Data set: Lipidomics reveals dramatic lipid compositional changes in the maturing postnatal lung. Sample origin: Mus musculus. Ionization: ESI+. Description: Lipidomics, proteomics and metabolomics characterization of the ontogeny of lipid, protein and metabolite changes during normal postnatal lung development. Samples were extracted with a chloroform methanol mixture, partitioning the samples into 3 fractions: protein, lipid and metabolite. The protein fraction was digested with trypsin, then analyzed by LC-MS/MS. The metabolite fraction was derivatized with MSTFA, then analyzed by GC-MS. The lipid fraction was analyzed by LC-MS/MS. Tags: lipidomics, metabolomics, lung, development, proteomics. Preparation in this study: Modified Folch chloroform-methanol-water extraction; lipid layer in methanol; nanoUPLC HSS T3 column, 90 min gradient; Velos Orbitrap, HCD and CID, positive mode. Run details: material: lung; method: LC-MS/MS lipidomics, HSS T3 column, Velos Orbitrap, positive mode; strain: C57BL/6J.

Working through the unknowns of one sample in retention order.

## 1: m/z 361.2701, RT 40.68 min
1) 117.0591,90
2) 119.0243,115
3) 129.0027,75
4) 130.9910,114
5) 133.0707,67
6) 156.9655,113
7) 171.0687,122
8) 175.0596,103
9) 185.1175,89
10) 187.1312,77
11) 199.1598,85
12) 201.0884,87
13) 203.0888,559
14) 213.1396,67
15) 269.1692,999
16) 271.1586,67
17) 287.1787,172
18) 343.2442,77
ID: Composition C23H37O3+; not identified further. A better scan would help confirm this. Much of the strong signal is not assigned to this ion.

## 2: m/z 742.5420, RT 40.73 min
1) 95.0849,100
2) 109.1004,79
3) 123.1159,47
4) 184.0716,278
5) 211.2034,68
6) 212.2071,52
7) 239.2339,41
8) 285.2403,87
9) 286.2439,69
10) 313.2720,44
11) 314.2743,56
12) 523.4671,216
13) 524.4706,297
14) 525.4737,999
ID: Low-mass fragments fit 109.1004 C8H13+, 95.0849 C7H11+. Formula: undetermined. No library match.

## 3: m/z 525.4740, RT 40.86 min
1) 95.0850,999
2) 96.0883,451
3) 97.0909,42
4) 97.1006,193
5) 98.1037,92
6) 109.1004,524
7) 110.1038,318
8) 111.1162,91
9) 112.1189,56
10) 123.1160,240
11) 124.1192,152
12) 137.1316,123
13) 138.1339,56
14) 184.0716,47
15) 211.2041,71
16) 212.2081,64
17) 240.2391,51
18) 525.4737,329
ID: Low-mass fragments fit 137.1316 C10H17+, 123.1160 C9H15+, 111.1162 C8H15+, 109.1004 C8H13+, 97.1006 C7H13+, 95.0850 C7H11+. Formula: undetermined. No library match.

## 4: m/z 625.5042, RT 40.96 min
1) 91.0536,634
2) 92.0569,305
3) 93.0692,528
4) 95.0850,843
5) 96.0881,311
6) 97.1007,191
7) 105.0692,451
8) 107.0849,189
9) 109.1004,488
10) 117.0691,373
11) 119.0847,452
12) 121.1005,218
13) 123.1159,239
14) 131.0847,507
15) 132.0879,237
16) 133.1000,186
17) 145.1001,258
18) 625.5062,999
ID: Low-mass fragments fit 145.1001 C11H13+, 133.1000 C10H13+, 131.0847 C10H11+, 123.1159 C9H15+, 121.1005 C9H13+, 119.0847 C9H11+, 117.0691 C9H9+, 109.1004 C8H13+, 107.0849 C8H11+, 105.0692 C8H9+, 97.1007 C7H13+, 95.0850 C7H11+, 93.0692 C7H9+, 91.0536 C7H7+. Often a marker: 91.0536 (benzyl or tropylium); isomers are possible. Formula: undetermined. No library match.

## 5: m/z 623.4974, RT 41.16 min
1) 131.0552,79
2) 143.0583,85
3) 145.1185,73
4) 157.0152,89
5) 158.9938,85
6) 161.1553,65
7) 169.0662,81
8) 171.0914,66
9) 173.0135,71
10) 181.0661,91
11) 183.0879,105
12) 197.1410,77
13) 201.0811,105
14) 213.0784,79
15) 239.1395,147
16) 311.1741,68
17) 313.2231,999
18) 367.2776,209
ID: Composition C41H67O4+; not identified further. A better scan would help confirm this. Much of the strong signal is not assigned to this ion.

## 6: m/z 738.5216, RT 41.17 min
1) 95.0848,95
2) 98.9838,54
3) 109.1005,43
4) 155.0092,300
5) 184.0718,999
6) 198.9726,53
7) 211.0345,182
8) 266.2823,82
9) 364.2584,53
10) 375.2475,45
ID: Tentative composition C38H77NO10P+. A better scan would help confirm this.
Fragment ions: 95.0848 C7H11+; 98.9838 H4O4P+; 109.1005 C8H13+; 155.0092 C3H8O5P+; 184.0718 C5H15NO4P+; 211.0345 C6H12O6P+; 266.2823 C18H36N+; 364.2584 C18H39NO4P+

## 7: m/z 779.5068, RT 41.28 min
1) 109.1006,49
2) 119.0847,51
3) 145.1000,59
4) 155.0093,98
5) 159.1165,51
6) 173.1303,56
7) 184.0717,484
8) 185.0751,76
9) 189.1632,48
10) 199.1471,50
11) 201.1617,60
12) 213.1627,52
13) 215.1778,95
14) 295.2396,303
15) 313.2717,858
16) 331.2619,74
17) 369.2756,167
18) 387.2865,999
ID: Low-mass fragments fit 145.1000 C11H13+, 119.0847 C9H11+. Formula: undetermined. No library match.

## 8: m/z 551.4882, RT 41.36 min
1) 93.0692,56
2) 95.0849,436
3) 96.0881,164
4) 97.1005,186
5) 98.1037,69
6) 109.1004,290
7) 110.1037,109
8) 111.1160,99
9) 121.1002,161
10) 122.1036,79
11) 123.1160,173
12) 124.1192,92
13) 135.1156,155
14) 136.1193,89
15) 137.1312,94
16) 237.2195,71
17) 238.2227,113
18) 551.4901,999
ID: Low-mass fragments fit 137.1312 C10H17+, 135.1156 C10H15+, 123.1160 C9H15+, 121.1002 C9H13+, 111.1160 C8H15+, 109.1004 C8H13+, 97.1005 C7H13+, 95.0849 C7H11+, 93.0692 C7H9+. Formula candidates: C37H63N2O+ (score 0.16, explains 64%). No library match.

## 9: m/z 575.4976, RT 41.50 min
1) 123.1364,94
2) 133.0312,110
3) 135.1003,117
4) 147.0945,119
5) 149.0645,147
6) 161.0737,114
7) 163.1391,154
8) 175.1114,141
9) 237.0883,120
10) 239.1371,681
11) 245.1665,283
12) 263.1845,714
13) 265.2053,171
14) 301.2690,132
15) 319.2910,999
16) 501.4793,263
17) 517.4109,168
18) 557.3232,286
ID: Composition C37H67O4+; not identified further. A better scan would help confirm this. Much of the strong signal is not assigned to this ion.

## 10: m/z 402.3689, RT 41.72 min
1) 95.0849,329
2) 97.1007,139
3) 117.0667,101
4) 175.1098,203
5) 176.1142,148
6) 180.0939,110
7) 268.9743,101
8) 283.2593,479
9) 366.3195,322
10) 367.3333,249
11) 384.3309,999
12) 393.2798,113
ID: Precursor loses H2O + NH3 to 367.3333. Low-mass fragments fit 97.1007 C7H13+, 95.0849 C7H11+. Formula: undetermined. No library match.

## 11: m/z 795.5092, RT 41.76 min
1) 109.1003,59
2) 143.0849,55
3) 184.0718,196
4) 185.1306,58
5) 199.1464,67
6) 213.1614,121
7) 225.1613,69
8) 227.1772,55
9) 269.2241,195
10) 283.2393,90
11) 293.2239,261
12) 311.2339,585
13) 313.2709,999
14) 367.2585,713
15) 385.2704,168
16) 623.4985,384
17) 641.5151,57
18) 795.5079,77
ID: C44H76O10P+; most likely C44H77O11P as [M+H-H2O]+. No structure assigned. Likely class: Glycerophospholipids.
Fragment ions: 109.1003 C8H13+; 143.0849 C11H11+; 184.0718 C9H12O4+•; 185.1306 C14H17+; 199.1464 C15H19+; 213.1614 C16H21+; 225.1613 C17H21+; 227.1772 C17H23+; 269.2241 C20H29+; 283.2393 C21H31+; 293.2239 C22H29+; 311.2339 C22H31O+; 313.2709 C19H37O3+; 367.2585 C18H40O5P+; 385.2704 C25H37O3+; 795.5079 precursor

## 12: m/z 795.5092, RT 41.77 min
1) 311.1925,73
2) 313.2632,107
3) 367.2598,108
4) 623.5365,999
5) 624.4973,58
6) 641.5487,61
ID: C44H76O10P+; most likely C44H77O11P as [M+H-H2O]+. No structure assigned. Likely class: Glycerophospholipids. A better scan would help confirm this.
Fragment ions: 367.2598 C25H35O2+; 623.5365 C42H71O3+ (loss of C2H5O7P)

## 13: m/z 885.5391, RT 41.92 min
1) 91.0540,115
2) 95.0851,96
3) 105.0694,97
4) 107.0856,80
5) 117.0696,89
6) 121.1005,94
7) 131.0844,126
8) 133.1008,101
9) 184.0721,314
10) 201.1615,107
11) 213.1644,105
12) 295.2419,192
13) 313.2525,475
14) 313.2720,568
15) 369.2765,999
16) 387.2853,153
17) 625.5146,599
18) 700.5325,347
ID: Low-mass fragments fit 131.0844 C10H11+, 121.1005 C9H13+, 105.0694 C8H9+, 95.0851 C7H11+, 91.0540 C7H7+. Formula: undetermined. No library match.

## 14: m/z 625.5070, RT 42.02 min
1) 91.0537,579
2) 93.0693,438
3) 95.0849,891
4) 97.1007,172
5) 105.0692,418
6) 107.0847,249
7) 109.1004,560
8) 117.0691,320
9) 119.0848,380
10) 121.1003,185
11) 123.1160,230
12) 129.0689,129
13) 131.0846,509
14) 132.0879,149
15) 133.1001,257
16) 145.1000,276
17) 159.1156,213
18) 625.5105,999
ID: Low-mass fragments fit 159.1156 C12H15+, 145.1000 C11H13+, 133.1001 C10H13+, 131.0846 C10H11+, 129.0689 C10H9+, 123.1160 C9H15+, 121.1003 C9H13+, 119.0848 C9H11+, 117.0691 C9H9+, 109.1004 C8H13+, 107.0847 C8H11+, 105.0692 C8H9+, 97.1007 C7H13+, 95.0849 C7H11+, 93.0693 C7H9+, 91.0537 C7H7+. Often a marker: 91.0537 (benzyl or tropylium); isomers are possible. Formula candidates: C36H69N2O6+ (score 0.18, explains 100%). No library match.

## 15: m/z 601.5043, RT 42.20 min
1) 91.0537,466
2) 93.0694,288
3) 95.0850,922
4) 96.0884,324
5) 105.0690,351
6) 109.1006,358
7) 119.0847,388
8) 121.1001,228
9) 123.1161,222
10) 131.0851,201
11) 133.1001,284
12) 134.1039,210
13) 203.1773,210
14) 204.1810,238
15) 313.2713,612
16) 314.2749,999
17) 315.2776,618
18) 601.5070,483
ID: Low-mass fragments fit 133.1001 C10H13+, 131.0851 C10H11+, 123.1161 C9H15+, 121.1001 C9H13+, 119.0847 C9H11+, 109.1006 C8H13+, 105.0690 C8H9+, 95.0850 C7H11+, 93.0694 C7H9+, 91.0537 C7H7+. Often a marker: 91.0537 (benzyl or tropylium); isomers are possible. Formula: undetermined. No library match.
